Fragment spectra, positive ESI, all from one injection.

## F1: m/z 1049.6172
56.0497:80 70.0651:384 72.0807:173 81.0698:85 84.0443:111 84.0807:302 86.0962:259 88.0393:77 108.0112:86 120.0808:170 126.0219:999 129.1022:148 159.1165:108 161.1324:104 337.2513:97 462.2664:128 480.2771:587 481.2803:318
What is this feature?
[2M+Na]+ of C27H47NO6S; a weak lead is CC(CCC(=O)NCCS(C)(=O)=O)C1CCC2C3C(O)CC4CC(O)CCC4(C)C3CC(O)C12C or something close to it. Another ion of the same compound would help confirm this. tR 5.1 min.

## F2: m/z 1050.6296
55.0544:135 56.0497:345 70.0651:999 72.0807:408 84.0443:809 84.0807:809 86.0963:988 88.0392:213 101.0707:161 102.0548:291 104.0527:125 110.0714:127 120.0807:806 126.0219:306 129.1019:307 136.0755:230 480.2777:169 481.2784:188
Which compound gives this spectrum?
Small ions: 86.0963 C5H12N+, 84.0807 C5H10N+, 70.0651 C4H8N+. Commonly read as 86.0963 (leucine or isoleucine immonium), 84.0807 (lysine or pipecolate immonium), 70.0651 (proline immonium), though other structures fit. tR 5.1 min.

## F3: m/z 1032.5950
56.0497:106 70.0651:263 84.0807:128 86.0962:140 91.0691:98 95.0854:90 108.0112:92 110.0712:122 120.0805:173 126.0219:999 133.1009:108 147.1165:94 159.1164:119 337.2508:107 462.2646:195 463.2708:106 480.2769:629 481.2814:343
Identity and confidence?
Ion formula C52H91N2O14S2+; adduct and structure open. What was isolated is the M+1 isotope of that ion. tR 5.1 min.

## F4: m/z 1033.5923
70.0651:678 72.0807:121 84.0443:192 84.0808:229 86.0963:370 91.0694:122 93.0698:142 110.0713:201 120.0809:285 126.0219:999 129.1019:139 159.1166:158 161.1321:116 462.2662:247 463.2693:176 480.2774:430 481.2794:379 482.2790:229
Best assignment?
Tentative composition C52H91N2O14S2+. What was isolated is the M+2 isotope of that ion. tR 5.1 min.

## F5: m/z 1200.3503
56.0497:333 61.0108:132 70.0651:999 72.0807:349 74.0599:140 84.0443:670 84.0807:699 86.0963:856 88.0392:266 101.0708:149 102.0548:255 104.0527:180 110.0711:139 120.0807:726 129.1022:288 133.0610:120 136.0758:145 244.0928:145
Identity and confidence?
Small ions: 120.0807 C8H10N+, 86.0963 C5H12N+, 70.0651 C4H8N+. Commonly read as 120.0807 (phenylalanine immonium), 86.0963 (leucine or isoleucine immonium), 70.0651 (proline immonium), though other structures fit. tR 5.2 min.

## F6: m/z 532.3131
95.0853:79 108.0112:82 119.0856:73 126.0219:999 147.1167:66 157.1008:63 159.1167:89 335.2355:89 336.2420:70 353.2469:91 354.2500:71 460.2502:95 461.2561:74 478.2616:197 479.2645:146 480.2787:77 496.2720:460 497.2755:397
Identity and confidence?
C26H47N2O7S+; most likely C26H43NO7S as [M+NH4]+. No structure assigned. What was isolated is the M+1 isotope of that ion. tR 5.2 min.

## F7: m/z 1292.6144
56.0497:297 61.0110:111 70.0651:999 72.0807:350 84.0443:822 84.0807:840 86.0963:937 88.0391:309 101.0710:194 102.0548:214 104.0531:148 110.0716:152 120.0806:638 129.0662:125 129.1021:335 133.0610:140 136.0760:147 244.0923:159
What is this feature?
Small ions: 86.0963 C5H12N+, 84.0807 C5H10N+, 70.0651 C4H8N+. Commonly read as 86.0963 (leucine or isoleucine immonium), 84.0807 (lysine or pipecolate immonium), 70.0651 (proline immonium), though other structures fit. tR 5.2 min.

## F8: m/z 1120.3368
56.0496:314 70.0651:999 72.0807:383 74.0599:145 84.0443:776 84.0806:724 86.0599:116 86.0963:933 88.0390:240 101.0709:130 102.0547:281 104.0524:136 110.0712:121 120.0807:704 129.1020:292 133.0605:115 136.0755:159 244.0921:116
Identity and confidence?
Small ions: 86.0963 C5H12N+, 84.0443 C4H6NO+, 70.0651 C4H8N+. Commonly read as 86.0963 (leucine or isoleucine immonium), 84.0443 (glutamate or glutamine fragment), 70.0651 (proline immonium), though other structures fit. tR 5.2 min.

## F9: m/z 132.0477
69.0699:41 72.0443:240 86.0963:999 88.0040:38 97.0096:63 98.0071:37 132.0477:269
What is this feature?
Tentative composition C5H10NOS+. May be an in-source fragment. Some main peaks are unassigned, so the spectrum may be mixed. tR 5.2 min.

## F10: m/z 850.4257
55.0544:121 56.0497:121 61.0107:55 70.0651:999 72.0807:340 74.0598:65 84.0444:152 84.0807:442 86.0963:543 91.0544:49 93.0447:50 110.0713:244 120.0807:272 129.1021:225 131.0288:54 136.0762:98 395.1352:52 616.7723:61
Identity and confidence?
Small ions: 86.0963 C5H12N+, 84.0807 C5H10N+, 70.0651 C4H8N+. Commonly read as 86.0963 (leucine or isoleucine immonium), 84.0807 (lysine or pipecolate immonium), 70.0651 (proline immonium), though other structures fit. tR 5.2 min.

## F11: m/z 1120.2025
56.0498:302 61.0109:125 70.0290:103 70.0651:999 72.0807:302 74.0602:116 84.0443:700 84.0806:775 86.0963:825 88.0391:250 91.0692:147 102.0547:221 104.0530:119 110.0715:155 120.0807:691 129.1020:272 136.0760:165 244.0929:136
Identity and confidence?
Small ions: 86.0963 C5H12N+, 84.0806 C5H10N+, 70.0651 C4H8N+. Commonly read as 86.0963 (leucine or isoleucine immonium), 84.0806 (lysine or pipecolate immonium), 70.0651 (proline immonium), though other structures fit. tR 5.2 min.

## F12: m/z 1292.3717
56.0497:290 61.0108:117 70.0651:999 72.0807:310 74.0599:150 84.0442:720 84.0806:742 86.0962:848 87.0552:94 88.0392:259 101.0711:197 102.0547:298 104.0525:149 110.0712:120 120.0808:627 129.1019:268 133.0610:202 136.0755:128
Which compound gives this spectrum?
Small ions: 86.0962 C5H12N+, 84.0806 C5H10N+, 70.0651 C4H8N+. Commonly read as 86.0962 (leucine or isoleucine immonium), 84.0806 (lysine or pipecolate immonium), 70.0651 (proline immonium), though other structures fit. tR 5.2 min.

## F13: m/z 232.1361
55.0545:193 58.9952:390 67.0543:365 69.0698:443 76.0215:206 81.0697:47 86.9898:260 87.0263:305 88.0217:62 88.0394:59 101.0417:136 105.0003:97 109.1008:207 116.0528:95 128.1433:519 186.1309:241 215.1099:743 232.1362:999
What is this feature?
[M+H]+ of C11H21NO2S, probably 2-heptyl-1,3-thiazolidine-4-carboxylic acid, CCCCCCCC1NC(C(=O)O)CS1. Likely class: Carboxylic acids and derivatives. tR 5.3 min.
Structure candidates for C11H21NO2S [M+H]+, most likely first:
  2-heptyl-1,3-thiazolidine-4-carboxylic acid, CCCCCCCC1NC(C(=O)O)CS1 71%
  2-heptan-3-yl-1,3-thiazolidine-4-carboxylic acid, CCCCC(CC)C1NC(C(=O)O)CS1 3%
  something else 26%

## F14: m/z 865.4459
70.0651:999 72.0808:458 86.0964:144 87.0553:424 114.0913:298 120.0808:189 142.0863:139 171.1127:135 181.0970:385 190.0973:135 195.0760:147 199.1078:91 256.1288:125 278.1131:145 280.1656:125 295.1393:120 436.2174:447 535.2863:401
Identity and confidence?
Small ions: 87.0553 C3H7N2O+, 72.0808 C4H10N+, 70.0651 C4H8N+. Commonly read as 70.0651 (proline immonium), though other structures fit. tR 5.4 min.

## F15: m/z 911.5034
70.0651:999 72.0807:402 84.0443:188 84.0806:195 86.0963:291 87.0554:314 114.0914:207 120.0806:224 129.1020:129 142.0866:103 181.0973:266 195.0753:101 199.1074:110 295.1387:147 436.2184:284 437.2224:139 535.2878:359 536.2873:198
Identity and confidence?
Small ions: 87.0554 C3H7N2O+, 72.0807 C4H10N+, 70.0651 C4H8N+. Commonly read as 70.0651 (proline immonium), though other structures fit. tR 5.4 min.

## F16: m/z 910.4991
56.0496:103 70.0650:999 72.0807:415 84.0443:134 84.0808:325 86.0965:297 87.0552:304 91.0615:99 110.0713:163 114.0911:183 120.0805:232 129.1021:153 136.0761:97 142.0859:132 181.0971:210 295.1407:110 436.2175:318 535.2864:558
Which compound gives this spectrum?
Small ions: 84.0808 C5H10N+, 72.0807 C4H10N+, 70.0650 C4H8N+. Commonly read as 84.0808 (lysine or pipecolate immonium), 70.0650 (proline immonium), though other structures fit. tR 5.4 min.

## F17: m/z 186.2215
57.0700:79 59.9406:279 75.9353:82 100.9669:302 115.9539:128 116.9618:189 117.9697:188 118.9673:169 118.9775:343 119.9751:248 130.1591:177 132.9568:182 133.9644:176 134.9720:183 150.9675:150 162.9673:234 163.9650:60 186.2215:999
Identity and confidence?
Ion formula C12H28N+; adduct and structure open. Some main peaks are unassigned, so the spectrum may be mixed. tR 5.4 min.

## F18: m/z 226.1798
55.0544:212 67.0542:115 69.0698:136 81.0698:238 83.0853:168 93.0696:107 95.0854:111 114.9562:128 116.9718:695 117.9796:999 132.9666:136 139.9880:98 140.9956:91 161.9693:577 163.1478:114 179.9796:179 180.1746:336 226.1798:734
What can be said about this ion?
Tentative composition C13H24NO2+. Some main peaks are unassigned, so the spectrum may be mixed. tR 5.5 min.

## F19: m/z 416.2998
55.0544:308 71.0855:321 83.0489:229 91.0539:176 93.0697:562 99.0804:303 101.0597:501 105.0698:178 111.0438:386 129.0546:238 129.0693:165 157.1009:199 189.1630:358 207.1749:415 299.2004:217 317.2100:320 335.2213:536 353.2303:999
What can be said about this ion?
C22H42NO6+; most likely C22H38O6 as [M+NH4]+. No structure assigned. tR 5.5 min.
Structure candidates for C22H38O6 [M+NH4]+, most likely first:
  CCCCCC(=O)CCC1C(O)CC(O)C1CC(=O)CCCCC(=O)OCC (in silico) 6%
  CCCCCC(=O)CCC1C(OCC)CC(O)C1CC(=O)CCCCC(=O)O (in silico) 4%
  something else 90%

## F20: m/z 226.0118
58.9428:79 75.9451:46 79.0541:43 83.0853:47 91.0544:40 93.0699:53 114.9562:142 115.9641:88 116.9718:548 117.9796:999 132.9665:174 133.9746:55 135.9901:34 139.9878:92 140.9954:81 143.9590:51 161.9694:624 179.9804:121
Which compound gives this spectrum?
Reads as inorganic or metal-containing ion. tR 5.5 min.

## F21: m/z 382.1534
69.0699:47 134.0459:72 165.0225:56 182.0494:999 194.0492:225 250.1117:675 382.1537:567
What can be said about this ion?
[M+H]+ of C16H23N5O4S, probably CSc1nc(NCC=C(C)C)c2ncn(C3OC(CO)C(O)C3O)c2n1. tR 5.5 min.
Structure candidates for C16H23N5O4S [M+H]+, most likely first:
  CSc1nc(NCC=C(C)C)c2ncn(C3OC(CO)C(O)C3O)c2n1 78%
  something else 22%

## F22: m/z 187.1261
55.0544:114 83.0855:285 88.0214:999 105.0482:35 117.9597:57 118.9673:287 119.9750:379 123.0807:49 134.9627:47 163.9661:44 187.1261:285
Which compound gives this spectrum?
[M+H]+ of C9H18N2S, probably 3-cyclohexyl-1,1-dimethylthiourea, CN(C)C(=S)NC1CCCCC1. tR 5.5 min.
Structure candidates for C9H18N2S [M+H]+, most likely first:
  3-cyclohexyl-1,1-dimethylthiourea, CN(C)C(=S)NC1CCCCC1 73%
  something else 27%

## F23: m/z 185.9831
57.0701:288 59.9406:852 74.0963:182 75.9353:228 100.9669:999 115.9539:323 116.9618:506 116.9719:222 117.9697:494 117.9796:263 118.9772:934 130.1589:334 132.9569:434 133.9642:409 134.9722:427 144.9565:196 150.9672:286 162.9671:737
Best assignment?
Reads as inorganic or metal-containing ion. tR 5.6 min.

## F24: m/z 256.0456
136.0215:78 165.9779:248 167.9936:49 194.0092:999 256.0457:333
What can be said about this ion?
[M+H]+ of C11H13NO2S2, probably 2-[2-(1,3-benzothiazol-2-ylsulfanyl)ethoxy]ethanol, OCCOCCSc1nc2ccccc2s1. Likely class: Benzothiazoles. tR 5.6 min.
Structure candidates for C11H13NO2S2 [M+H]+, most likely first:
  2-[2-(1,3-benzothiazol-2-ylsulfanyl)ethoxy]ethanol, OCCOCCSc1nc2ccccc2s1 79%
  something else 21%

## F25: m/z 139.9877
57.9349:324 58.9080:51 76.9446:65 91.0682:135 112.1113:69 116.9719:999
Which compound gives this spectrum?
Reads as inorganic or metal-containing ion. This scan alone may not settle the call. tR 5.6 min.

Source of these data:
Source: Mus musculus
Mass spectrometer: Q Exactive
Preparation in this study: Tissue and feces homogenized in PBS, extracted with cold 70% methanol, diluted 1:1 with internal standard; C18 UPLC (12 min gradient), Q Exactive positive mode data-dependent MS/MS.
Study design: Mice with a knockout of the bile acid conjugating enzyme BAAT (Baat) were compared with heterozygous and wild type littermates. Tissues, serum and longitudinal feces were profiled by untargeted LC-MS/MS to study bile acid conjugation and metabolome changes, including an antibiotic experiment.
Genotype: wild type
Material: jejunum
Extract: 70% methanol
Data set: BAAT knockout mouse metabolome
Accession: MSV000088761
